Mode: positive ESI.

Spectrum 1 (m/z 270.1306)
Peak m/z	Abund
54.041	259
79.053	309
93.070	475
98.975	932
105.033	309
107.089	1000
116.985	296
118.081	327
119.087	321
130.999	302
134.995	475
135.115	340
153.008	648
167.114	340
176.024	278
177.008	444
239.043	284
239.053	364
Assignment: Small ions: 93.070 C7H9+. tR 437 s.

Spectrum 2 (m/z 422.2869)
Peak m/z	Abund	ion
81.070	344	C6H9+
93.069	329	C7H9+
95.086	252	C7H11+
105.069	269	C8H9+
107.085	354	C8H11+
135.116	1000	C10H15+
143.088	269
147.114	228
149.099	245
151.111	545	C10H15O+
159.117	274	C12H15+
173.134	235
177.126	274
187.148	392	C14H19+
215.144	680	C15H19O+
233.152	257	C15H21O2+ (loss of C9H19NO3)
265.203	235	C16H27NO2+•
283.212	613
Assignment: Ion formula probably C24H40NO5+. This scan alone may not settle the call. tR 441 s.

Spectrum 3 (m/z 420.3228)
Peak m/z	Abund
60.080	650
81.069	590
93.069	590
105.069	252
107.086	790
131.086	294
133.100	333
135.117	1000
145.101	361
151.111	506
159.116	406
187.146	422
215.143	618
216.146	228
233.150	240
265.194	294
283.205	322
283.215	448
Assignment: Small ions: 159.116 C12H15+, 145.101 C11H13+, 135.117 C10H15+, 131.086 C10H11+, 107.086 C8H11+, 105.069 C8H9+, 93.069 C7H9+, 60.080 C3H10N+. tR 444 s.

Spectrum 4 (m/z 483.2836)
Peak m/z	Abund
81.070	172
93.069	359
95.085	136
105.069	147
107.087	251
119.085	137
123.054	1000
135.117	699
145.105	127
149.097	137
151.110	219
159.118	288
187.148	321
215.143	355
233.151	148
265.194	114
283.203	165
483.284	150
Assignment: Small ions: 159.118 C12H15+, 135.117 C10H15+, 105.069 C8H9+, 95.085 C7H11+, 93.069 C7H9+, 81.070 C6H9+. tR 445 s.

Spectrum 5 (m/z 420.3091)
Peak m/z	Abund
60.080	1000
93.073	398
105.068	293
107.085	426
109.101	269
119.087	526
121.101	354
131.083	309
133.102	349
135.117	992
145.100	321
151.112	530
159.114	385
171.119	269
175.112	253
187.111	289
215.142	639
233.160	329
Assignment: Formula candidates: C25H42NO4+ 0.70. If C25H42NO4+: main product ions: 215.142 C15H19O+, 187.111 C13H15O+, 175.112 C12H15O+, 151.112 C10H15O+, 145.100 C11H13+, 135.117 C10H15+, 133.102 C10H13+, 121.101 C9H13+, 119.087 C9H11+, 109.101 C8H13+, 107.085 C8H11+, 60.080 C3H10N+. tR 447 s.

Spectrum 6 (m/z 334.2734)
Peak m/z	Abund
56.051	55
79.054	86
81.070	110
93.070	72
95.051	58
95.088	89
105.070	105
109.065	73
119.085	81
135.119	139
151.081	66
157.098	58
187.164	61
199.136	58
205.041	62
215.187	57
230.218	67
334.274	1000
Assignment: The ion is C21H36NO2+. tR 449 s.

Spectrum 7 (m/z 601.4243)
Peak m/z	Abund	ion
81.070	528	C6H9+
93.069	210	C7H9+
105.071	106
107.087	399
109.101	117	C8H13+
119.085	113	C9H11+
135.117	1000	C10H15+
147.117	178	C11H15+
157.100	82	C12H13+
159.117	169	C12H15+
161.132	227	C12H17+
175.152	99
201.167	111
227.184	100
241.156	98
283.205	137	C20H27O+
583.431	136
601.429	143	C40H57O4+ precursor
Assignment: Ion formula probably C40H57O4+. tR 465 s.

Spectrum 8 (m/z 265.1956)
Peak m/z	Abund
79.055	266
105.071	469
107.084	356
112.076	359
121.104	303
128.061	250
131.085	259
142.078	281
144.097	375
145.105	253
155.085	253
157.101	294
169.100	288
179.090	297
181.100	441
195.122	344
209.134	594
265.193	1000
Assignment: Losses from the precursor: C4H8 to 209.134. Small ions: 157.101 C12H13+, 155.085 C12H11+, 105.071 C8H9+, 79.055 C6H7+. tR 465 s.

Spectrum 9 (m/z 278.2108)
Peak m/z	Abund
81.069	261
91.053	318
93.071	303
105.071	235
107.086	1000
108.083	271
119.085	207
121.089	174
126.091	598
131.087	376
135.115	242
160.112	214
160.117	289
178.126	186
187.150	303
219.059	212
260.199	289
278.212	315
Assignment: Ion C17H28NO2+, likely [M+H]+ of C17H27NO2; structure open. tR 472 s.

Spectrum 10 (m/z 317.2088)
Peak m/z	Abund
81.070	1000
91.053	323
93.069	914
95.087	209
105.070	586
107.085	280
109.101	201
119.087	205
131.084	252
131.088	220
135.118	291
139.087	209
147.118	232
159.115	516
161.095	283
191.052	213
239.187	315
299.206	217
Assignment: Ion formula probably C20H29O3+. tR 475 s.

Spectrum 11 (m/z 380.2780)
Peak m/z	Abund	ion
62.059	1000	C2H8NO+
81.070	364	C6H9+
83.048	111	C5H7O+
93.070	521	C7H9+
95.087	119
105.069	270	C8H9+
107.087	540	C8H11+
133.102	181	C10H13+
135.081	120	C9H11O+
135.116	897	C10H15+
145.103	125
151.112	192	C10H15O+
177.132	124
199.146	114
215.150	151
283.207	115	C20H27O+ (loss of C2H11NO3)
362.273	247
380.280	202	C22H38NO4+ precursor
Assignment: Ion C22H38NO4+, likely [M+H]+ of C22H37NO4; structure open. tR 488 s.

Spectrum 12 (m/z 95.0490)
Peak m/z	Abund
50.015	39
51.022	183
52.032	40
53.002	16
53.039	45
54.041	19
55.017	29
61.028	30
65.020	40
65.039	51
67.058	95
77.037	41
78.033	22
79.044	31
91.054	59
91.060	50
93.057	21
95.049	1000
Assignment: Ion C6H7O+, likely [M+H]+ of C6H6O; structure open. tR 496 s.

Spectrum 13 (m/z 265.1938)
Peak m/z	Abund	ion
81.069	145	C6H9+ (loss of C14H16)
91.054	238	C7H7+ (loss of C13H18)
107.086	172	C8H11+ (loss of C12H14)
156.093	229	C12H12+•
165.071	194
169.100	255	C13H13+ (loss of C7H12)
171.119	213
179.084	311	C14H11+ (loss of C6H14)
181.098	224
183.116	187	C14H15+ (loss of C6H10)
185.131	140
193.100	158	C15H13+ (loss of C5H12)
194.110	274	C15H14+•
195.116	322	C15H15+ (loss of C5H10)
209.133	723	C16H17+ (loss of C4H8)
210.135	228
223.147	255	C17H19+ (loss of C3H6)
265.194	1000	C20H25+ precursor
Assignment: Ion formula probably C20H25+. This scan alone may not settle the call. tR 506 s.

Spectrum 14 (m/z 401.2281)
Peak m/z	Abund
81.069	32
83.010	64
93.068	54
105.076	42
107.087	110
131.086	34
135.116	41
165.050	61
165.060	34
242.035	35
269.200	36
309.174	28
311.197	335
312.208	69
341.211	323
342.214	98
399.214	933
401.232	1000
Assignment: Ion C22H34NaO5+, likely [M+Na]+ of C22H34O5; structure open. tR 511 s.

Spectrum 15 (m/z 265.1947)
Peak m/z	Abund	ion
79.054	172	C6H7+ (loss of C14H18)
81.070	594	C6H9+ (loss of C14H16)
91.055	316	C7H7+ (loss of C13H18)
93.070	1000	C7H9+ (loss of C13H16)
95.086	233	C7H11+ (loss of C13H14)
105.071	391	C8H9+ (loss of C12H16)
107.086	910	C8H11+ (loss of C12H14)
117.070	193	C9H9+ (loss of C11H16)
129.071	193	C10H9+ (loss of C10H16)
131.085	291	C10H11+ (loss of C10H14)
135.117	700	C10H15+ (loss of C10H10)
142.077	200	C11H10+•
145.100	252	C11H13+ (loss of C9H12)
157.100	168	C12H13+ (loss of C8H12)
169.102	232	C13H13+ (loss of C7H12)
181.101	172	C14H13+ (loss of C6H12)
209.131	202	C16H17+ (loss of C4H8)
265.194	554	C20H25+ precursor
Assignment: Ion formula probably C20H25+. tR 541 s.

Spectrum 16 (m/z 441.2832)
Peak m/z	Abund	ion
91.054	396	C7H7+
93.070	285	C7H9+
95.085	269	C7H11+
99.044	293	C5H7O2+
105.070	369	C8H9+
109.102	263	C8H13+
111.044	302	C6H7O2+
119.085	624	C9H11+
129.055	538	C6H9O3+
133.101	331	C10H13+
147.117	310	C11H15+
161.133	1000	C12H17+
165.075	266	C6H13O5+
175.148	628	C13H19+
241.194	595	C18H25+
259.205	916	C18H27O+ (loss of C6H14O6)
277.214	260	C18H29O2+ (loss of C6H12O5)
383.221	371
Assignment: Tentatively the lipid FA 18:4 ester of mannitol (C24H40O7, [M+H]+). tR 552 s.

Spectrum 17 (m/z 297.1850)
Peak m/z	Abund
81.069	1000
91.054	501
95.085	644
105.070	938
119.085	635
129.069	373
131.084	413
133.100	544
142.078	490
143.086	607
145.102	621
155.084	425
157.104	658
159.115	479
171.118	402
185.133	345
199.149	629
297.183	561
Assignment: Small ions: 145.102 C11H13+, 143.086 C11H11+, 119.085 C9H11+, 105.070 C8H9+, 91.054 C7H7+, 81.069 C6H9+. Commonly read as 91.054 (benzyl or tropylium), though other structures fit. tR 558 s.

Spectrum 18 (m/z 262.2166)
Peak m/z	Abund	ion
81.070	402	C6H9+ (loss of C11H19NO)
91.053	198	C7H7+ (loss of C10H21NO)
93.070	318	C7H9+ (loss of C10H19NO)
95.086	352	C7H11+ (loss of C10H17NO)
100.076	325	C5H10NO+ (loss of C12H18)
105.070	557	C8H9+ (loss of C9H19NO)
107.085	506	C8H11+ (loss of C9H17NO)
109.102	340	C8H13+ (loss of C9H15NO)
119.085	615	C9H11+ (loss of C8H17NO)
121.101	254	C9H13+ (loss of C8H15NO)
133.101	533	C10H13+ (loss of C7H15NO)
145.100	251	C11H13+ (loss of C6H15NO)
147.116	207	C11H15+ (loss of C6H13NO)
159.121	307
161.132	230	C12H17+ (loss of C5H11NO)
189.163	884	C14H21+ (loss of C3H7NO)
217.189	178
262.215	1000	C17H28NO+ precursor
Assignment: Ion formula probably C17H28NO+. tR 562 s.

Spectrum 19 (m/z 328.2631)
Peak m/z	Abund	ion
55.054	182	C4H7+
67.054	229	C5H7+
69.069	371	C5H9+
79.054	158	C6H7+
81.070	1000	C6H9+
91.054	161	C7H7+
93.070	420	C7H9+
95.086	403	C7H11+
105.070	329	C8H9+
107.086	401	C8H11+
109.102	498	C8H13+
119.085	206	C9H11+
121.101	206	C9H13+
135.117	241	C10H15+ (loss of C12H19NO)
145.101	282	C11H13+ (loss of C11H21NO)
151.112	324	C10H15O+ (loss of C12H19N)
159.117	296	C12H15+ (loss of C10H19NO)
269.226	316	C20H29+ (loss of C2H5NO)
Assignment: Ion formula probably C22H34NO+. tR 566 s.

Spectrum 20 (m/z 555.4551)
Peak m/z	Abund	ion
81.070	1000	C6H9+
93.070	415	C7H9+
95.085	154	C7H11+
105.070	101	C8H9+
107.086	479	C8H11+
109.101	108	C8H13+
121.101	109	C9H13+
135.117	909	C10H15+
147.116	128	C11H15+
149.132	108	C11H17+
159.116	108	C12H15+
161.132	165	C12H17+
187.148	93	C14H19+
201.163	116	C15H21+
269.225	115	C20H29+
537.445	241	C40H57+ (loss of H2O)
538.449	116
555.455	540	C40H59O+ precursor
Assignment: Ion C40H59O+, likely [M+H]+ of C40H58O; structure open. tR 567 s.

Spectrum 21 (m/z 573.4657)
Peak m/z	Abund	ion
81.070	234	C6H9+
93.070	216	C7H9+
95.086	77	C7H11+
107.085	365	C8H11+
121.101	67	C9H13+
133.101	73	C10H13+
135.117	1000	C10H15+
136.121	79
147.117	88	C11H15+
149.133	89	C11H17+
151.112	69	C10H15O+
159.117	85	C12H15+
161.132	122	C12H17+
175.148	81	C13H19+
201.164	91	C15H21+
269.225	79	C20H29+
555.457	116	C40H59O+ (loss of H2O)
573.468	99	C40H61O2+ precursor
Assignment: Ion formula probably C40H61O2+. This ion alone may not settle the call. tR 569 s.

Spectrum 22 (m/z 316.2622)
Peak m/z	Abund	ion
69.070	210	C5H9+
91.054	295	C7H7+
93.070	642	C7H9+
105.069	276	C8H9+
107.086	410	C8H11+
108.081	284	C7H10N+
109.101	156	C8H13+
119.086	292	C9H11+ (loss of C12H23NO)
121.101	1000	C9H13+ (loss of C12H21NO)
126.091	679	C7H12NO+ (loss of C14H22)
131.086	200	C10H11+ (loss of C11H23NO)
135.117	172	C10H15+ (loss of C11H19NO)
143.084	173
145.100	260
147.119	220
173.133	225	C13H17+ (loss of C8H17NO)
174.135	153
185.133	167	C14H17+ (loss of C7H17NO)
Assignment: Ion formula probably C21H34NO+. tR 581 s.

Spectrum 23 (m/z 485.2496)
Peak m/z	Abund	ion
81.070	82	C6H9+
93.070	117	C7H9+
95.086	39	C7H11+
105.070	48	C8H9+
107.085	179	C8H11+
109.102	53	C8H13+
133.101	45	C10H13+
135.117	200	C10H15+
145.101	49	C11H13+
157.101	52	C12H13+
159.116	81	C12H15+
183.117	42	C14H15+
265.194	40
283.205	55
323.198	65	C20H28NaO2+ (loss of C6H10O5)
425.228	295	C24H34NaO5+ (loss of C2H4O2)
426.233	76
485.251	1000	C26H38NaO7+ precursor
Assignment: Ion C26H38NaO7+, likely [M+Na]+ of C26H38O7; structure open. This scan alone may not settle the call. tR 582 s.
Structure candidates for C26H38O7 [M+Na]+, most likely first: C=C1C2CC(O)C3C4(C)CCC(OC(C)=O)C(C)(C)C4CC(OC(C)=O)C3(C2)C1OC(C)=O (11%); CC(=O)OCC=C(C)CCC1C(COC(C)=O)=CCC2C(C)(COC(C)=O)C(=O)CCC12C (3%); other (86%)

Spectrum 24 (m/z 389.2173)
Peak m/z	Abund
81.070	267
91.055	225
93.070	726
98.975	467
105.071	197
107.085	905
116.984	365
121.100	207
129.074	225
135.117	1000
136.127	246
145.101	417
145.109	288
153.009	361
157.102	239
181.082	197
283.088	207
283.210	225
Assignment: Small ions: 157.102 C12H13+, 145.101 C11H13+, 135.117 C10H15+, 107.085 C8H11+, 93.070 C7H9+, 91.055 C7H7+, 81.070 C6H9+. Commonly read as 91.055 (benzyl or tropylium), though other structures fit. tR 607 s.

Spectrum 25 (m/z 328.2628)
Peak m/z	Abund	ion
81.070	1000	C6H9+
93.070	791	C7H9+
95.086	498	C7H11+
105.070	344	C8H9+
107.085	700	C8H11+
109.102	723	C8H13+
119.085	335	C9H11+
121.102	381	C9H13+
123.117	332	C9H15+
133.101	298	C10H13+ (loss of C12H21NO)
135.117	444	C10H15+ (loss of C12H19NO)
143.084	289
145.100	695	C11H13+ (loss of C11H21NO)
149.131	335	C11H17+ (loss of C11H17NO)
151.113	466
159.116	410	C12H15+ (loss of C10H19NO)
269.225	295	C20H29+ (loss of C2H5NO)
282.279	458
Assignment: Ion formula probably C22H34NO+. tR 610 s.

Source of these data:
Organism or sample type: Dictyotales
Instrument: UHPLC-ESI-MS qTof
Preparation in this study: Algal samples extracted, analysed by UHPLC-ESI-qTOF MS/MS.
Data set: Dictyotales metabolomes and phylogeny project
